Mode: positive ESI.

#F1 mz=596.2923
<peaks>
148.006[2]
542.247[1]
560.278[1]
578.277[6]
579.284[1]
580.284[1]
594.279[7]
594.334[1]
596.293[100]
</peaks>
Ion formula probably C26H46NO14+. This scan alone may not settle the call. Elutes at 5.2 min.

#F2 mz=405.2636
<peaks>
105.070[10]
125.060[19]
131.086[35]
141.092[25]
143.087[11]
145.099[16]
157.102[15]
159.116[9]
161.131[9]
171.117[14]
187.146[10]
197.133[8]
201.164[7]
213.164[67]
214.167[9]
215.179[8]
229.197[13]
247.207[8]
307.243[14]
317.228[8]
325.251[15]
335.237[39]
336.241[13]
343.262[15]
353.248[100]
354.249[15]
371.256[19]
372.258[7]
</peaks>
The ion is C24H37O5+. Elutes at 5.3 min.

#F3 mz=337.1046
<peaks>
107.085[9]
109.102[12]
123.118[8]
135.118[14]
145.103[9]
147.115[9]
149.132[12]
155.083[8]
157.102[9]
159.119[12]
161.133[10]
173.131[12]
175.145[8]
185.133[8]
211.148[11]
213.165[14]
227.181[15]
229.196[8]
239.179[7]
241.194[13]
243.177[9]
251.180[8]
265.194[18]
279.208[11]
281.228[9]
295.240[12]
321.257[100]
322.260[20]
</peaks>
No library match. Formula: undetermined. By mass alone: 149.132 C11H17+, 109.102 C8H13+, 107.085 C8H11+. Elutes at 6.1 min.

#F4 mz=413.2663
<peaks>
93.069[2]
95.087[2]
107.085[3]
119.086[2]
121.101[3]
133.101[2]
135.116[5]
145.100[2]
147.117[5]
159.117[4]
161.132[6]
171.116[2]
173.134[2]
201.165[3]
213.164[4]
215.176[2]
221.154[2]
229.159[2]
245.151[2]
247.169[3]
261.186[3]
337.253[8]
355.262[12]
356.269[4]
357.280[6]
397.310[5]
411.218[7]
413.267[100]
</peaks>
C24H38NaO4+; most likely C24H38O4 as [M+Na]+. No structure assigned. Likely class: Steroids and steroid derivatives. (p = 0.93). Elutes at 6.2 min.
Ranked candidates for C24H38O4 [M+Na]+: Apocholic acid, CC(CCC(=O)O)C1CCC2=C3CCC4CC(O)CCC4(C)C3CC(O)C21C: 0.30; 3a,7k-chenodeoxy-cholic-acid, CC(CCC(=O)O)C1CCC2C3C(=O)CC4CC(O)CCC4(C)C3CCC12C: 0.17; 7alpha,12alpha-Dihydroxy-5beta-chol-3-en-24-oic Acid, CC(CCC(=O)O)C1CCC2C3C(O)CC4C=CCCC4(C)C3CC(O)C12C: 0.03; none of these: 0.50
Assigned peaks: 107.085 C8H11+; 119.086 C9H11+; 121.101 C9H13+; 133.101 C10H13+; 135.116 C10H15+; 147.117 C11H15+; 159.117 C12H15+; 161.132 C12H17+; 171.116 C13H15+; 213.164 C16H21+; 221.154 C14H21O2+; 229.159 C16H21O+; 245.151 C14H22NaO2+; 247.169 C16H23O2+; 337.253 C24H33O+ loss of H5NaO3; 355.262 C22H36NaO2+ loss of C2H2O2; 356.269 C22H37NaO2+•; 413.267 C24H38NaO4+ (precursor)

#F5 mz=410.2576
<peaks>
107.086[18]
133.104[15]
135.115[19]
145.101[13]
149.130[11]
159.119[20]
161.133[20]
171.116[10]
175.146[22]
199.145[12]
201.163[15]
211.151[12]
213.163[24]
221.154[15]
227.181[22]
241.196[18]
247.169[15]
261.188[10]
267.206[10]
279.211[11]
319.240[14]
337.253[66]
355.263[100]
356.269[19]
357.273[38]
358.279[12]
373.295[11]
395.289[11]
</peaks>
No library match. Formula: undetermined. By mass alone: 161.133 C12H17+, 145.101 C11H13+. Elutes at 6.2 min.

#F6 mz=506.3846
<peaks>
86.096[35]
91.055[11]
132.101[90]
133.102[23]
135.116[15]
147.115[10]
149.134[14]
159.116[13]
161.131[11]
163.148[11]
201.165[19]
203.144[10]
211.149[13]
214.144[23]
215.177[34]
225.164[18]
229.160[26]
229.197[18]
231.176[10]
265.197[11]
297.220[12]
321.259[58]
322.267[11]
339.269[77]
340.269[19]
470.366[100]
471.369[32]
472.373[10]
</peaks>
The ion is C30H52NO5+. Elutes at 6.4 min.

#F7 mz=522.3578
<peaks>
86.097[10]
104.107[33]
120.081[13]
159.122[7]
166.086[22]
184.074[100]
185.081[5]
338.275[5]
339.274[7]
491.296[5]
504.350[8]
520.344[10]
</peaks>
Ion formula probably C26H53NO7P+. This scan alone may not settle the call. (p = 0.70). Elutes at 6.4 min.
Assigned peaks: 86.097 C5H12N+; 104.107 C5H14NO+; 120.081 C8H10N+; 166.086 C9H12NO2+; 184.074 C5H15NO4P+; 185.081 C9H13O4+

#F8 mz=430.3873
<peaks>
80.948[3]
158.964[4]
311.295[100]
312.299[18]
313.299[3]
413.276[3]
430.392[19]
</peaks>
[M]+ of C25H52NO4; a weak lead is bis(2-hydroxyethyl)-methyl-(2-octadecanoyloxyethyl)azanium, CCCCCCCCCCCCCCCCCC(=O)OCC[N+](C)(CCO)CCO or something close to it. (p = 0.62). Elutes at 7.4 min.
Ranked candidates: bis(2-hydroxyethyl)-methyl-(2-octadecanoyloxyethyl)azanium, CCCCCCCCCCCCCCCCCC(=O)OCC[N+](C)(CCO)CCO as [M]+: 0.62; 2-(2-prop-2-enoxyethoxy)ethyl octadecanoate, C=CCOCCOCCOC(=O)CCCCCCCCCCCCCCCCC as [M+NH4]+: 0.04; 2-[2-[2-(methylamino)ethoxy]ethoxy]ethyl octadecanoate, CCCCCCCCCCCCCCCCCC(=O)OCCOCCOCCNC as [M+H]+: 0.03; none of these: 0.31
Assigned peaks: 311.295 C20H39O2+; 430.392 C25H52NO4+ (precursor)

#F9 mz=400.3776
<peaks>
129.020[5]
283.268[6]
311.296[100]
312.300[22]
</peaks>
Ion formula probably C24H50NO3+. (p = 0.86). Elutes at 7.6 min.
Ranked candidates for C24H50NO3 [M]+: 2-hydroxyethyl-dimethyl-(2-octadecanoyloxyethyl)azanium, CCCCCCCCCCCCCCCCCC(=O)OCC[N+](C)(C)CCO: 0.45; none of these: 0.55
Assigned peaks: 311.296 C20H39O2+ loss of C4H11NO

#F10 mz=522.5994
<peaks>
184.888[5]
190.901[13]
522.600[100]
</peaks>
Ion formula probably C36H76N+. This scan alone may not settle the call. Elutes at 9.8 min.

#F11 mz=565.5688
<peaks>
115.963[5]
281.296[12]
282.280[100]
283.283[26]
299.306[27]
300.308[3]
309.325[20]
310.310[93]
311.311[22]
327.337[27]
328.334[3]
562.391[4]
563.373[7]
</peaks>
Likely N-[2-(hexadecanoylamino)ethyl]octadecanamide, CCCCCCCCCCCCCCCCCC(=O)NCCNC(=O)CCCCCCCCCCCCCCC or a close isomer (C36H72N2O2, [M+H]+). Likely class: Fatty Acyls. (p = 0.73). Elutes at 10.6 min.
Ranked candidates for C36H72N2O2 [M+H]+: N-[2-(hexadecanoylamino)ethyl]octadecanamide, CCCCCCCCCCCCCCCCCC(=O)NCCNC(=O)CCCCCCCCCCCCCCC: 0.73; none of these: 0.27
Assigned peaks: 281.296 C18H37N2+; 282.280 C18H36NO+; 299.306 C18H39N2O+; 310.310 C20H40NO+; 327.337 C20H43N2O+

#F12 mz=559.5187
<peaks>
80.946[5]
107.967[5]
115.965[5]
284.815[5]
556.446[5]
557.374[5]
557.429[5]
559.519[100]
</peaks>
The ion is C34H68N2NaO2+. Another ion of the same compound would help confirm this. Elutes at 11.1 min.

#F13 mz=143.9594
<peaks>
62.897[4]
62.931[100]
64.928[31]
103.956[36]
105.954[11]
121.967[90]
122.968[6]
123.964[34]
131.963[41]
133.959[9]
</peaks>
Reads as inorganic or metal-containing ion. (p = 0.80). Elutes at 11.8 min.

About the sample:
Source: Acinonyx jubatus
MS platform: maXis
Preparation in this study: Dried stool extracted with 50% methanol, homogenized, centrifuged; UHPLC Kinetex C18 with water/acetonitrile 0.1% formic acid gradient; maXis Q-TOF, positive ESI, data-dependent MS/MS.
Sample: material: feces; time: day 1 of diet change; health: healthy
Project: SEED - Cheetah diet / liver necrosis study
Keywords: cheetah, liver, diet, food, fecal
MassIVE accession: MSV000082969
